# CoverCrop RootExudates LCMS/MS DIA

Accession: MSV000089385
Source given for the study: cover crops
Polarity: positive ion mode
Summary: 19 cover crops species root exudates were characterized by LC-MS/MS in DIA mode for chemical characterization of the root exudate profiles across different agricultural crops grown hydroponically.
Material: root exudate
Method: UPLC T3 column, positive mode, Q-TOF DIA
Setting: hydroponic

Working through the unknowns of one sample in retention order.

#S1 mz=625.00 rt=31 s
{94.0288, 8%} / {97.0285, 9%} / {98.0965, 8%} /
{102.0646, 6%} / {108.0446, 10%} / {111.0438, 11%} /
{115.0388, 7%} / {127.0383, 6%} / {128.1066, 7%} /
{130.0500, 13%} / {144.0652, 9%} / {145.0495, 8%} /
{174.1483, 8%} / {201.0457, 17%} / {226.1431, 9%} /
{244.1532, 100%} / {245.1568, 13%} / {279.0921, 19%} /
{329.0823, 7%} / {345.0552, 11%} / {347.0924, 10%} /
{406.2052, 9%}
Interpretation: Likely inorganic or metal-containing ion. A better scan would help confirm this. Estimated probability 0.78.

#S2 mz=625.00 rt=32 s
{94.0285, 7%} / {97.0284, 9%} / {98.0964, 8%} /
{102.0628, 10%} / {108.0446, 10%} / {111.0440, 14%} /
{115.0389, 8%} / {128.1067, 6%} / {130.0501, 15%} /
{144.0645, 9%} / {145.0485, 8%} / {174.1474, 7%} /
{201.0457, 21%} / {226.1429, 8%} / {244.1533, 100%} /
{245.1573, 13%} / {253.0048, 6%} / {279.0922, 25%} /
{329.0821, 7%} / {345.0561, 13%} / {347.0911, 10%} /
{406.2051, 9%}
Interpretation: Likely inorganic or metal-containing ion. A better scan would help confirm this. Estimated probability 0.78.

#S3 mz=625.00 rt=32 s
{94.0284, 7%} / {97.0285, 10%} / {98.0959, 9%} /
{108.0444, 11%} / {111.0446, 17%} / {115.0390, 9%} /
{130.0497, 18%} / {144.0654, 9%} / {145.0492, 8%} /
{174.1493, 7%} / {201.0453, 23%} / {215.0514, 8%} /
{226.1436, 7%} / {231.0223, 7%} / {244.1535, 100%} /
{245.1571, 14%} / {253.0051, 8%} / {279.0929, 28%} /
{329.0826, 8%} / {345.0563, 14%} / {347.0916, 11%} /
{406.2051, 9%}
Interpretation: Likely inorganic or metal-containing ion. A better scan would help confirm this. Estimated probability 0.78.

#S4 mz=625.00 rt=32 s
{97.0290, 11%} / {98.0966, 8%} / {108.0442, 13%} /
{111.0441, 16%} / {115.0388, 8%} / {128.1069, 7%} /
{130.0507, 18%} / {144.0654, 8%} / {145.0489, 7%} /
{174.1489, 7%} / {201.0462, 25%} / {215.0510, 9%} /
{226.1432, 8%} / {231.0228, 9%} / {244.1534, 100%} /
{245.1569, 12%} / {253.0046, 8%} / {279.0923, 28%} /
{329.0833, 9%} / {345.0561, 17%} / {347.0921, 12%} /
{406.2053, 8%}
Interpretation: Likely inorganic or metal-containing ion. A better scan would help confirm this. Estimated probability 0.78.

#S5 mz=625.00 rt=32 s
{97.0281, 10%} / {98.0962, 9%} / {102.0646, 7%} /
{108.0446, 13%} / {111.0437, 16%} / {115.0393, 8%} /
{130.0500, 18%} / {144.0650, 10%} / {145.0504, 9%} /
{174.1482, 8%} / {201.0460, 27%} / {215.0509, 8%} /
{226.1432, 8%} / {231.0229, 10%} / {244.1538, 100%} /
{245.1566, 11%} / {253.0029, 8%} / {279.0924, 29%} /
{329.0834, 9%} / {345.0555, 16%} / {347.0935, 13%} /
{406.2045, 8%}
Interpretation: Likely inorganic or metal-containing ion. A better scan would help confirm this. Estimated probability 0.78.

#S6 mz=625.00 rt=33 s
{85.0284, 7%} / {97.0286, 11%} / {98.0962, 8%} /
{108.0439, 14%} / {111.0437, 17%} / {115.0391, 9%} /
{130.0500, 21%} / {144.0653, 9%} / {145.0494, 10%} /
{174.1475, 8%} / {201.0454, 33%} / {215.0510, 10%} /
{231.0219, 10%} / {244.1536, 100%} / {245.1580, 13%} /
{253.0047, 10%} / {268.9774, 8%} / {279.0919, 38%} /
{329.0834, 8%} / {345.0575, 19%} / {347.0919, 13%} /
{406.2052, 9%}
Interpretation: Likely inorganic or metal-containing ion. A better scan would help confirm this. Estimated probability 0.78.

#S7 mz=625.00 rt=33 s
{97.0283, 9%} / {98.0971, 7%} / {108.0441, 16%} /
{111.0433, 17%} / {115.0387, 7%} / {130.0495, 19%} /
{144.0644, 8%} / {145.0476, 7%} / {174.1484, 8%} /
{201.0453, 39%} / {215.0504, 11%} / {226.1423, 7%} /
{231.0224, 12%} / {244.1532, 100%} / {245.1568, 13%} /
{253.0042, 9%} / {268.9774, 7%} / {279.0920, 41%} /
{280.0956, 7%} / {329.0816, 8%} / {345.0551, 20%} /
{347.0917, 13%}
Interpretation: Likely inorganic or metal-containing ion. A better scan would help confirm this. Estimated probability 0.78.

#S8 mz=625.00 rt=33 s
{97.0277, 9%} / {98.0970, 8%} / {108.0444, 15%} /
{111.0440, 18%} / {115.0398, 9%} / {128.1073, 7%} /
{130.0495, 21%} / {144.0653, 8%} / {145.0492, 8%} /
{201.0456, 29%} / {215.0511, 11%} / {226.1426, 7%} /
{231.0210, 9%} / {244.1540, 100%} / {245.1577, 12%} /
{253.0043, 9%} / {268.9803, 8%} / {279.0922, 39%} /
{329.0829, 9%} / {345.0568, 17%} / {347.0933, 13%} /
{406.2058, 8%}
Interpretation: Likely inorganic or metal-containing ion. A better scan would help confirm this. Estimated probability 0.78.
